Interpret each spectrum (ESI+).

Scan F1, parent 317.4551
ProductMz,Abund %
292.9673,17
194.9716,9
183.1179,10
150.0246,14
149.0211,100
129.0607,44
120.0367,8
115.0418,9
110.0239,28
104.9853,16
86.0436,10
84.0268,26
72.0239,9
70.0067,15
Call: No confident match or formula. Retention time: 188 s.

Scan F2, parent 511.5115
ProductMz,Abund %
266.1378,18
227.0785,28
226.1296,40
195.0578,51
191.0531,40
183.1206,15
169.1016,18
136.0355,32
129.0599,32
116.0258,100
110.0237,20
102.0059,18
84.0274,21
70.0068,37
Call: Unassigned. Retention time: 204 s.

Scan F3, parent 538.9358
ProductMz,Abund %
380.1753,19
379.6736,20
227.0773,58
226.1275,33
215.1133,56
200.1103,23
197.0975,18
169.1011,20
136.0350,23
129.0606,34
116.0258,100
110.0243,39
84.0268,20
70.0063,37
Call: Not annotated. Retention time: 188 s.

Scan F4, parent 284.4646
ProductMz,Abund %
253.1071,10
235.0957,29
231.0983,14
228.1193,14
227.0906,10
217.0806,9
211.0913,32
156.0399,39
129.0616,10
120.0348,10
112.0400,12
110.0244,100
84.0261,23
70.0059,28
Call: Unassigned. Retention time: 185 s.

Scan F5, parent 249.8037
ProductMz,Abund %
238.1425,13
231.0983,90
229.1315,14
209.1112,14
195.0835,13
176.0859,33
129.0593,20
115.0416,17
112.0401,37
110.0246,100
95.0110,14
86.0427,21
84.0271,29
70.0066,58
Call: Unassigned. Retention time: 203 s.

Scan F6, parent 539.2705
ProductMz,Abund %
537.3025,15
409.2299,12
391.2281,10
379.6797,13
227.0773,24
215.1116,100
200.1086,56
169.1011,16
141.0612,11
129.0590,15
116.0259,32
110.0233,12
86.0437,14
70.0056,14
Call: No confident match or formula. Retention time: 183 s.

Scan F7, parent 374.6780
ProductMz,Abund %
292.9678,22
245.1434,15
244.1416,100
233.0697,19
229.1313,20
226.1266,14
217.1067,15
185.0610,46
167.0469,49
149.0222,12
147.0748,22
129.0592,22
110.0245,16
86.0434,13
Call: Unknown. Retention time: 168 s.

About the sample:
Instrument: impact HD
Sample: run type: blank
Title: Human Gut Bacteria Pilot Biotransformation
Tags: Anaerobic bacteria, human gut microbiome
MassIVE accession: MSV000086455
